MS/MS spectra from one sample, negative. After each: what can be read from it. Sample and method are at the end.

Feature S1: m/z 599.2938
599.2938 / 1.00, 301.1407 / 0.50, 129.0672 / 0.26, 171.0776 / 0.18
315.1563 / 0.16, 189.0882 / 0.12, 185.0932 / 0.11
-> Candidate ion formulas, none certain: C27H43N4O11- (score 0.49, explains 100%). Fragments with one fitting formula: 171.0776 C7H11N2O3-, 129.0672 C5H9N2O2-.

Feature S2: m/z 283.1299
283.1297 / 1.00 C13H19N2O5- precursor, 221.1294 / 0.11 C12H17N2O2- (CH2O3 lost), 239.1400 / 0.09 C12H19N2O3- (CO2 lost), 202.0788 / 0.06
114.0560 / 0.06 C5H8NO2- (C8H11NO3 lost)
-> Best ion formula, uncertain: C13H19N2O5-. Class: Carboxylic acids and derivatives. Estimated probability 0.86.
Candidates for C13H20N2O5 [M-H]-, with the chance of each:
  Palythene, CC=CNC1=C(OC)C(=NCC(=O)O)CC(O)(CO)C1, p=0.13
  other, p=0.87

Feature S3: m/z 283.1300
283.1301 / 1.00 C13H19N2O5- precursor, 221.1297 / 0.13 C12H17N2O2- (CH2O3 lost), 239.1403 / 0.09 C12H19N2O3- (CO2 lost), 202.0788 / 0.08
-> Best ion formula, uncertain: C13H19N2O5-. Class: Carboxylic acids and derivatives. Estimated probability 0.86.
Candidates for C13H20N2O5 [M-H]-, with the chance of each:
  Palythene, CC=CNC1=C(OC)C(=NCC(=O)O)CC(O)(CO)C1, p=0.13
  other, p=0.87

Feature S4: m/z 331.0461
287.0560 / 1.00 C15H11O6- (CO2 lost), 331.0463 / 0.73 C16H11O8- precursor, 269.0455 / 0.44 C15H9O5- (CH2O3 lost), 153.0193 / 0.41 C7H5O4- (C9H6O4 lost)
221.0090 / 0.35, 109.0295 / 0.27 C6H5O2-, 177.0192 / 0.20 C9H5O4- (C7H6O4 lost), 225.0556 / 0.18 C14H9O3- (C2H2O5 lost)
167.0349 / 0.15 C8H7O4- (C8H4O4 lost), 178.9984 / 0.12
-> Tentatively COC(=O)c1cc(O)c(C(=O)c2c(O)cccc2C(=O)O)c(O)c1 or a related isomer (C16H12O8, [M-H]-). Class: Benzene and substituted derivatives. Estimated probability 0.63.

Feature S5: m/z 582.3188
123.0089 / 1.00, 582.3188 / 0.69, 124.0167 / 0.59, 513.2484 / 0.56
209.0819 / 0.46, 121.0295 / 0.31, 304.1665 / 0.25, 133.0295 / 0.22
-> Candidate ion formulas, none certain: C32H44N3O7- (score 0.44, explains 100%).

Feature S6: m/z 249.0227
249.0231 / 1.00 C12H9O4S- precursor, 202.0788 / 0.06, 108.0218 / 0.05 C6H4O2-•, 155.9889 / 0.03 C6H4O3S-•
79.9574 / 0.01, 203.0824 / 0.01
-> Composition C12H9O4S-; not identified further. Class: Benzene and substituted derivatives. Possibly formed in the source. Estimated probability 1.00.

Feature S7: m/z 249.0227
249.0227 / 1.00 C12H9O4S- precursor, 202.0788 / 0.05, 108.0216 / 0.05 C6H4O2-•, 155.9885 / 0.02 C6H4O3S-•
79.9572 / 0.01
-> Composition C12H9O4S-; not identified further. Class: Benzene and substituted derivatives. Possibly formed in the source. Estimated probability 1.00.

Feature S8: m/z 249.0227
249.0227 / 1.00 C12H9O4S- precursor, 108.0217 / 0.57 C6H4O2-•, 155.9886 / 0.11 C6H4O3S-•, 202.0788 / 0.06
79.9574 / 0.06, 184.0529 / 0.04
-> Likely Bisphenol S, O=S(=O)(c1ccc(O)cc1)c1ccc(O)cc1 (C12H10O4S, [M-H]-). Class: Benzene and substituted derivatives. Estimated probability 0.77.
Candidates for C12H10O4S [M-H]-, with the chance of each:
  Bisphenol S, O=S(=O)(c1ccc(O)cc1)c1ccc(O)cc1, p=0.77
  2,4 Bisphenol S, O=S(=O)(c1ccc(O)cc1)c1ccccc1O, p=0.07
  other, p=0.16

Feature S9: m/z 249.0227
249.0229 / 1.00 C12H9O4S- precursor, 108.0217 / 0.05 C6H4O2-•, 202.0788 / 0.05, 155.9887 / 0.04 C6H4O3S-•
-> Likely Bisphenol S, O=S(=O)(c1ccc(O)cc1)c1ccc(O)cc1 (C12H10O4S, [M-H]-). Class: Benzene and substituted derivatives. Estimated probability 0.76.
Candidates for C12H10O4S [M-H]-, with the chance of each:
  Bisphenol S, O=S(=O)(c1ccc(O)cc1)c1ccc(O)cc1, p=0.76
  2,4 Bisphenol S, O=S(=O)(c1ccc(O)cc1)c1ccccc1O, p=0.07
  other, p=0.17

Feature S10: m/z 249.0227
249.0227 / 1.00 C12H9O4S- precursor, 108.0217 / 0.06 C6H4O2-•, 155.9885 / 0.04 C6H4O3S-•, 202.0788 / 0.03
-> Likely Bisphenol S, O=S(=O)(c1ccc(O)cc1)c1ccc(O)cc1 (C12H10O4S, [M-H]-). Class: Benzene and substituted derivatives. Estimated probability 0.76.
Candidates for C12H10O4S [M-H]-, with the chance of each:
  Bisphenol S, O=S(=O)(c1ccc(O)cc1)c1ccc(O)cc1, p=0.76
  2,4 Bisphenol S, O=S(=O)(c1ccc(O)cc1)c1ccccc1O, p=0.07
  other, p=0.17

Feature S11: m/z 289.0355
245.0455 / 1.00 C13H9O5- (CO2 lost), 249.0227 / 0.42, 289.0355 / 0.25 C14H9O7- precursor, 246.0488 / 0.14
250.0261 / 0.04
-> [M-H]- of C14H10O7; best candidate, uncertain: Citromycetin, Cc1cc(=O)c2c(o1)-c1c(cc(O)c(O)c1C(=O)O)OC2. Estimated probability 0.57.
Candidates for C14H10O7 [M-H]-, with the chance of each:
  Citromycetin, Cc1cc(=O)c2c(o1)-c1c(cc(O)c(O)c1C(=O)O)OC2, p=0.57
  Anhydrofulvic acid, CC1=Cc2oc3cc(O)c(O)c(C(=O)O)c3c(=O)c2CO1, p=0.09
  other, p=0.34

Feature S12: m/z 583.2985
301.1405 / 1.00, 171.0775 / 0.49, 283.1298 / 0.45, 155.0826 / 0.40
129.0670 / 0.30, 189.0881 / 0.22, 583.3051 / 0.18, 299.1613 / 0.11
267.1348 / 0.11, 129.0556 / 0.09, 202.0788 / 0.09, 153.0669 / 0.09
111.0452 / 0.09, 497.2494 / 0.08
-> Candidate ion formulas, none certain: C27H43N4O10- (score 0.72, explains 100%). The first would be C27H44N4O10 as [M-H]-. Under C27H43N4O10-: main product ions: 497.2494 C24H37N2O9-, 301.1405 C13H21N2O6-, 299.1613 C14H23N2O5-, 283.1298 C13H19N2O5-, 267.1348 C13H19N2O4-, 189.0881 C7H13N2O4-, 171.0775 C7H11N2O3-, 155.0826 C7H11N2O2-, 153.0669 C7H9N2O2-, 129.0670 C5H9N2O2-, 129.0556 C6H9O3-, 111.0452 C6H7O2-.

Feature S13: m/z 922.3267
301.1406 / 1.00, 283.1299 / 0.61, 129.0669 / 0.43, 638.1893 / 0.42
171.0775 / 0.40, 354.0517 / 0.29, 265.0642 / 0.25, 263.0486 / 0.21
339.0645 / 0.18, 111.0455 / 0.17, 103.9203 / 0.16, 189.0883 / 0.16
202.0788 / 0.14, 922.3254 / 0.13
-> Fragments with one fitting formula: 171.0775 C7H11N2O3-, 129.0669 C5H9N2O2-, 111.0455 C6H7O2-.

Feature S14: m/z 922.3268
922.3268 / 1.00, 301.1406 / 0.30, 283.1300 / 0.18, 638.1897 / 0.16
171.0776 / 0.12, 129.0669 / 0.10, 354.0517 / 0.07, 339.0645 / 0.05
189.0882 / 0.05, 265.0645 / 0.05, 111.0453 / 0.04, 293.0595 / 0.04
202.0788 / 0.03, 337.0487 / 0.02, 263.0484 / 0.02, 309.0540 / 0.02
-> Fragments with one fitting formula: 171.0776 C7H11N2O3-, 129.0669 C5H9N2O2-, 111.0453 C6H7O2-.

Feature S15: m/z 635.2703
301.1405 / 1.00 C13H21N2O6-, 599.2930 / 0.35 C27H43N4O11- (HCl lost), 635.2696 / 0.19 C27H44ClN4O11- precursor, 171.0774 / 0.18 C7H11N2O3-
129.0670 / 0.15 C5H9N2O2-, 189.0879 / 0.13 C7H13N2O4-, 315.1561 / 0.07 C14H23N2O6-, 129.0556 / 0.06 C6H9O3-
302.1440 / 0.03, 99.0451 / 0.03
-> Likely formula C27H44N4O11 ([M+Cl]-, ion C27H44ClN4O11-). Estimated probability 0.81.
Candidates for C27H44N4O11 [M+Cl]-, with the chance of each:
  COC(=O)C(CCCN(O)C(=O)C=C(C)CCOC(=O)C(CCCN(O)C(=O)C=C(C)CCO)NC(C)=O)NC(C)=O (in silico), p=0.19
  other, p=0.81

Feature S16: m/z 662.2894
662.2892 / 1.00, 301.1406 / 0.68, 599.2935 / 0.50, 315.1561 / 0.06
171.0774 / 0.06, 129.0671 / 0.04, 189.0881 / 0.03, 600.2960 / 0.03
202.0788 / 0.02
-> Fragments with one fitting formula: 171.0774 C7H11N2O3-, 129.0671 C5H9N2O2-.

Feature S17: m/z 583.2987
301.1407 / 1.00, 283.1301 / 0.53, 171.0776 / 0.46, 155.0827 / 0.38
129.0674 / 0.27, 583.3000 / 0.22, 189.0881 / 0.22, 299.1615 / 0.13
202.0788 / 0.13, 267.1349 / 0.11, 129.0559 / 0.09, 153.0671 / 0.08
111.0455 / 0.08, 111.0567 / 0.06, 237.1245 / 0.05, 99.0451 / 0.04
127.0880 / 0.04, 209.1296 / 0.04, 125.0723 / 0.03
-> Candidate ion formulas, none certain: C27H43N4O10- (score 0.57, explains 100%). Under C27H43N4O10-: peaks explained: 301.1407 C13H21N2O6-, 299.1615 C14H23N2O5-, 283.1301 C13H19N2O5-, 267.1349 C13H19N2O4-, 237.1245 C12H17N2O3-, 189.0881 C7H13N2O4-, 171.0776 C7H11N2O3-, 155.0827 C7H11N2O2-, 153.0671 C7H9N2O2-, 129.0674 C5H9N2O2-, 129.0559 C6H9O3-, 127.0880 C6H11N2O-, 111.0567 C5H7N2O-, 111.0455 C6H7O2-, 99.0451 C5H7O2-.

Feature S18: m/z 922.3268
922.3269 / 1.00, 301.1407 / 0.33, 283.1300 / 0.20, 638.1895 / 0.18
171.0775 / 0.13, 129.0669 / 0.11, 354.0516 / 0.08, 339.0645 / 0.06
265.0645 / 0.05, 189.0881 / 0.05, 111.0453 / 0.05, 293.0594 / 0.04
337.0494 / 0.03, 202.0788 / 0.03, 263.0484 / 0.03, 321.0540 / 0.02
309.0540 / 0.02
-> Fragments with one fitting formula: 171.0775 C7H11N2O3-, 129.0669 C5H9N2O2-, 111.0453 C6H7O2-.

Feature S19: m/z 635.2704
301.1407 / 1.00 C13H21N2O6-, 599.2935 / 0.32 C27H43N4O11- (HCl lost), 171.0775 / 0.18 C7H11N2O3-, 635.2702 / 0.18 C27H44ClN4O11- precursor
129.0671 / 0.15 C5H9N2O2-, 189.0881 / 0.14 C7H13N2O4-, 315.1562 / 0.07 C14H23N2O6-, 129.0556 / 0.06 C6H9O3-
202.0788 / 0.03, 302.1438 / 0.03
-> Likely formula C27H44N4O11 ([M+Cl]-, ion C27H44ClN4O11-). Estimated probability 0.81.
Candidates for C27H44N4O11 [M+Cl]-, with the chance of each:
  COC(=O)C(CCCN(O)C(=O)C=C(C)CCOC(=O)C(CCCN(O)C(=O)C=C(C)CCO)NC(C)=O)NC(C)=O (in silico), p=0.19
  other, p=0.81

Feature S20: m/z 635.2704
301.1407 / 1.00 C13H21N2O6-, 599.2936 / 0.35 C27H43N4O11- (HCl lost), 635.2702 / 0.19 C27H44ClN4O11- precursor, 171.0775 / 0.18 C7H11N2O3-
-> Likely formula C27H44N4O11 ([M+Cl]-, ion C27H44ClN4O11-). Estimated probability 0.78.
Candidates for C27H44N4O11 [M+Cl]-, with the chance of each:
  COC(=O)C(CCCN(O)C(=O)C=C(C)CCOC(=O)C(CCCN(O)C(=O)C=C(C)CCO)NC(C)=O)NC(C)=O (in silico), p=0.19
  other, p=0.81

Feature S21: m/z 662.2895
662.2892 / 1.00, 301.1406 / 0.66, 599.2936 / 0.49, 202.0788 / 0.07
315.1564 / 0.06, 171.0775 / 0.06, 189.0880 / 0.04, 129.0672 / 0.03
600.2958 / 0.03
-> Candidate ion formulas, none certain: C27H44N5O14- (score 0.09, explains 95%). Fragments with one fitting formula: 171.0775 C7H11N2O3-.

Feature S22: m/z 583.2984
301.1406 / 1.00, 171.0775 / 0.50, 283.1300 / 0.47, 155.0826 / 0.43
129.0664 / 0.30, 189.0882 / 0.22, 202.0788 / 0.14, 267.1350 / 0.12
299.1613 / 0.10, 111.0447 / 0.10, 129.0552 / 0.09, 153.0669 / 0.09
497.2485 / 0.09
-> Candidate ion formulas, none certain: C27H43N4O10- (score 0.58, explains 77%). The first would be C27H44N4O10 as [M-H]-. Under C27H43N4O10-: peaks explained: 301.1406 C13H21N2O6-, 299.1613 C14H23N2O5-, 283.1300 C13H19N2O5-, 267.1350 C13H19N2O4-, 189.0882 C7H13N2O4-, 171.0775 C7H11N2O3-, 155.0826 C7H11N2O2-, 153.0669 C7H9N2O2-, 129.0664 C5H9N2O2-, 129.0552 C6H9O3-, 111.0447 C6H7O2-.
